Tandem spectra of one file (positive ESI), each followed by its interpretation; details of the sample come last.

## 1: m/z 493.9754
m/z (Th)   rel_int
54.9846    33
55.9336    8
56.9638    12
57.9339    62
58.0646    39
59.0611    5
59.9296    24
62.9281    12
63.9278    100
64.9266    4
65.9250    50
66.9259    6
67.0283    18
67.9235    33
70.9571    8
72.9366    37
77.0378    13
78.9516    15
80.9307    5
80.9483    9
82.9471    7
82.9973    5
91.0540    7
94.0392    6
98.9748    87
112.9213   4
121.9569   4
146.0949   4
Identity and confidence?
Reads as inorganic or metal-containing ion. Elutes at 22.5 min.

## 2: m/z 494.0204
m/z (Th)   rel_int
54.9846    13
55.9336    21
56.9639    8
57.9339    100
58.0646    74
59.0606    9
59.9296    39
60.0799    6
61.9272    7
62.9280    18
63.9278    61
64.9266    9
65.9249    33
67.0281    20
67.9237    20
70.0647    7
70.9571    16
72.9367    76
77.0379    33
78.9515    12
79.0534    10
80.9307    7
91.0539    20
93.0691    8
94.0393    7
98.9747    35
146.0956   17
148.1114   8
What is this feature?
Reads as inorganic or metal-containing ion. Elutes at 22.3 min.

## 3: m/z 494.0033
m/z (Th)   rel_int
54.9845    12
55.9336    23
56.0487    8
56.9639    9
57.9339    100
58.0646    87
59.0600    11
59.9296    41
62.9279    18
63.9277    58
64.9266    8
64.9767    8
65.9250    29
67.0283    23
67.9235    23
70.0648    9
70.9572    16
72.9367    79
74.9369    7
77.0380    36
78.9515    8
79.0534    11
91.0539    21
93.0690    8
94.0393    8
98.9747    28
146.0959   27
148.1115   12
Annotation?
Reads as inorganic or metal-containing ion. This scan alone may not settle the call. Elutes at 22.3 min.

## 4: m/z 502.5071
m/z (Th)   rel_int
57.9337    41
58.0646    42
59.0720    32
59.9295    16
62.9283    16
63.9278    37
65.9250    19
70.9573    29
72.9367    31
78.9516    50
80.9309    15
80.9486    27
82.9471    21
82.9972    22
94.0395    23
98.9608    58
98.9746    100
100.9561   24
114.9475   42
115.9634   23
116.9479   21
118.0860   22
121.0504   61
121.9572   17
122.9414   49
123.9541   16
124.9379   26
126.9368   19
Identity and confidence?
Reads as inorganic or metal-containing ion. Elutes at 22.5 min.

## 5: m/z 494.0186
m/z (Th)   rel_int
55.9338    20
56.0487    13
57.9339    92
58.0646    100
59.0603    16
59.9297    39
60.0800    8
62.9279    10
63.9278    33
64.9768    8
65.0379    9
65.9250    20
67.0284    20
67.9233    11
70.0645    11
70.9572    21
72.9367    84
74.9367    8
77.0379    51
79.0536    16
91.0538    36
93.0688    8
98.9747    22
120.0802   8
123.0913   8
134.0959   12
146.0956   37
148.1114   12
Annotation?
Reads as inorganic or metal-containing ion. This scan alone may not settle the call. Elutes at 22.2 min.

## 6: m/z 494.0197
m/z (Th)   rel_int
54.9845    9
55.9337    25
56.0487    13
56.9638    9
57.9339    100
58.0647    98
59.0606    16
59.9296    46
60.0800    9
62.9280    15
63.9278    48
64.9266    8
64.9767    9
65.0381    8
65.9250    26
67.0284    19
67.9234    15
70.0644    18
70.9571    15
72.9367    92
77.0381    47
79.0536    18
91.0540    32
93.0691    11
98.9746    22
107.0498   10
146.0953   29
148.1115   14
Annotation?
Reads as inorganic or metal-containing ion. This scan alone may not settle the call. Elutes at 22.3 min.

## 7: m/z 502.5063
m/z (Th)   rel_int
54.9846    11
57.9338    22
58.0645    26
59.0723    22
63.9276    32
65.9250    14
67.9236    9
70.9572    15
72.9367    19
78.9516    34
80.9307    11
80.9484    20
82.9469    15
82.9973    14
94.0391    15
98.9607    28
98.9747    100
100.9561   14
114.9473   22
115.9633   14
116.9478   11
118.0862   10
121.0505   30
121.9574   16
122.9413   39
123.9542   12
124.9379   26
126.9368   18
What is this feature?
Reads as inorganic or metal-containing ion. Elutes at 22.5 min.

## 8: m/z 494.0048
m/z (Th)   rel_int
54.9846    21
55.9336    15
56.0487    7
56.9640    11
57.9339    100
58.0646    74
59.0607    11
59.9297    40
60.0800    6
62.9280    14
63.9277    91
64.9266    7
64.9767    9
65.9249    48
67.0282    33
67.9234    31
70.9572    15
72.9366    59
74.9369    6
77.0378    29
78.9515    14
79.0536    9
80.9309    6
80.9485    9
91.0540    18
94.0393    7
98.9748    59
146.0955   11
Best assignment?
Reads as inorganic or metal-containing ion. This scan alone may not settle the call. Elutes at 22.4 min.

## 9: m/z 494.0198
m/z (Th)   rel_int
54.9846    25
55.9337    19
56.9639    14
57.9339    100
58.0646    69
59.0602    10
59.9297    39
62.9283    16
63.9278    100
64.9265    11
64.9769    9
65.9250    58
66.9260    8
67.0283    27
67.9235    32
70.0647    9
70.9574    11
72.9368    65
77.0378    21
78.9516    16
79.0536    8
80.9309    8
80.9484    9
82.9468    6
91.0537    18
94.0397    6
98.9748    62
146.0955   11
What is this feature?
Reads as inorganic or metal-containing ion. Elutes at 22.4 min.

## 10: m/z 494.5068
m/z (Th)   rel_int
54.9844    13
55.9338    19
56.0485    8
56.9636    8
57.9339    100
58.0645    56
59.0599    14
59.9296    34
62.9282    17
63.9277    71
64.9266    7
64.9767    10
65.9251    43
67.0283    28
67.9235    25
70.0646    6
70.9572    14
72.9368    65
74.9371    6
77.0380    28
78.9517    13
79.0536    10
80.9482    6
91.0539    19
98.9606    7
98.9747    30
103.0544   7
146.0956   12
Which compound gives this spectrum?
Low-mass fragments fit 103.0544 C8H7+, 91.0539 C7H7+. Elutes at 22.4 min.

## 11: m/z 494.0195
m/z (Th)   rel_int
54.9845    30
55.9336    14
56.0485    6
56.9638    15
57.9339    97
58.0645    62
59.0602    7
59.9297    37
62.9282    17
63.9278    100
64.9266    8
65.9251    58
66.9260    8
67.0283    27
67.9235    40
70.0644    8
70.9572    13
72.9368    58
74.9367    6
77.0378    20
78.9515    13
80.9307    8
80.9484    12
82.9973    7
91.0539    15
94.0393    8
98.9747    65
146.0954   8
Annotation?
Reads as inorganic or metal-containing ion. This scan alone may not settle the call. Elutes at 22.5 min.

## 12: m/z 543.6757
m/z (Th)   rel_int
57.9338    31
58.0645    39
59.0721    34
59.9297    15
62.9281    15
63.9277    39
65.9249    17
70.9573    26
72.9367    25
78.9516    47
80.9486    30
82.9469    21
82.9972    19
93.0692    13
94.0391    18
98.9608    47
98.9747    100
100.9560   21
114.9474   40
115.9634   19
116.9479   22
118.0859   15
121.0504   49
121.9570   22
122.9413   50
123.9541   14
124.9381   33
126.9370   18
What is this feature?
Reads as inorganic or metal-containing ion. Elutes at 22.5 min.

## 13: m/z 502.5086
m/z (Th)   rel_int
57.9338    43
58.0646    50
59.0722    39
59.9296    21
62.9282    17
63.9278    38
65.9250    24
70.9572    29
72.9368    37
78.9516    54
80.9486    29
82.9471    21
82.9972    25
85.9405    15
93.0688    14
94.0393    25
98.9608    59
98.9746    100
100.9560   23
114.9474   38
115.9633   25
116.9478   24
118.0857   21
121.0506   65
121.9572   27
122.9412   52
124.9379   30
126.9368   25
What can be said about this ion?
Reads as inorganic or metal-containing ion. Elutes at 22.5 min.

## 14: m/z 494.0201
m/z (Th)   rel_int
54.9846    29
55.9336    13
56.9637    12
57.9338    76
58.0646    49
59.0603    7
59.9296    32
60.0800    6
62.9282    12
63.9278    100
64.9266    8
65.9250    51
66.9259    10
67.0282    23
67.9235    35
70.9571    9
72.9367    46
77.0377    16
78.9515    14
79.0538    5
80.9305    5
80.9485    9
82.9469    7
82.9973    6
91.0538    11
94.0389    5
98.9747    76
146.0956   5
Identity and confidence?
Reads as inorganic or metal-containing ion. Elutes at 22.5 min.

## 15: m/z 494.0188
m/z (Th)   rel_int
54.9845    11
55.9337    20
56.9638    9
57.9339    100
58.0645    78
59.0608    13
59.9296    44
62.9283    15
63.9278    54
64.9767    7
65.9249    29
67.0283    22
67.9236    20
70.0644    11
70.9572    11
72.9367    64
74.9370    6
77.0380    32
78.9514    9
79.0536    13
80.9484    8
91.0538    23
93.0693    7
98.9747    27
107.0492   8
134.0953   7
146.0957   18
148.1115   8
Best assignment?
Reads as inorganic or metal-containing ion. This scan alone may not settle the call. Elutes at 22.3 min.

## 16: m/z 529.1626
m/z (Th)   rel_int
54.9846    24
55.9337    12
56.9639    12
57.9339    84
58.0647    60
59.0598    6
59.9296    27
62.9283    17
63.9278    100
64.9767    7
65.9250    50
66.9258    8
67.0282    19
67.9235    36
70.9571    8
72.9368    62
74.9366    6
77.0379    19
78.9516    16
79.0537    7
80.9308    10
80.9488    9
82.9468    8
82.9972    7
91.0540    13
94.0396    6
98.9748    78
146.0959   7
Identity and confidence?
Low-mass fragments fit 94.0396 C4H4N3+, 91.0540 C7H7+. Elutes at 22.5 min.

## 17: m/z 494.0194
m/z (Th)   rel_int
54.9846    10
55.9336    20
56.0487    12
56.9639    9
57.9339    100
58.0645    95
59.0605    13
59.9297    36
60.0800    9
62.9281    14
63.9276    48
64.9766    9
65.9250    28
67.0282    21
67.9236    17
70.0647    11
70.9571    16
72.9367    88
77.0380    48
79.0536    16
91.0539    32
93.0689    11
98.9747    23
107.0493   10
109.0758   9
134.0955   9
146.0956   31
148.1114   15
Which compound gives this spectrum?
Reads as inorganic or metal-containing ion. This scan alone may not settle the call. Elutes at 22.3 min.

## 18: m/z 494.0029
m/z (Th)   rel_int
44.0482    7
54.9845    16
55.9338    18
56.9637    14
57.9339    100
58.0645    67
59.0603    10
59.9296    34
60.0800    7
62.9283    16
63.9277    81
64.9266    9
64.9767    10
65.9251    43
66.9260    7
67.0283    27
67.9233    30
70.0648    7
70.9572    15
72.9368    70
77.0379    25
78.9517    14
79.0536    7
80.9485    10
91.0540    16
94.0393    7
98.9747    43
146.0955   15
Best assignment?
Low-mass fragments fit 91.0540 C7H7+, 70.0648 C4H8N+, 59.0603 C2H7N2+. Elutes at 22.4 min.

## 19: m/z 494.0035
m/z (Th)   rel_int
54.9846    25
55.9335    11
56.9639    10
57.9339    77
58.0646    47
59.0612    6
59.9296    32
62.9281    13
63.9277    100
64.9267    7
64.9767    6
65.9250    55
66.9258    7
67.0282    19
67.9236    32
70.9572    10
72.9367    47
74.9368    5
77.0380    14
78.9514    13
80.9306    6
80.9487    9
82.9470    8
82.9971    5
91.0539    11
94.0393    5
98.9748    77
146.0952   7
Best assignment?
Reads as inorganic or metal-containing ion. Elutes at 22.5 min.

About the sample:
Organism listed for the study: Water
Study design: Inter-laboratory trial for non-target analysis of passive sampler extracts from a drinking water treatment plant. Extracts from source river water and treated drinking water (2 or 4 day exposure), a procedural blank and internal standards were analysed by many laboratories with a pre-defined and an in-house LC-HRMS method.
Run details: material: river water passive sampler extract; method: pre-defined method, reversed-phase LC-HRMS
Keywords: Network
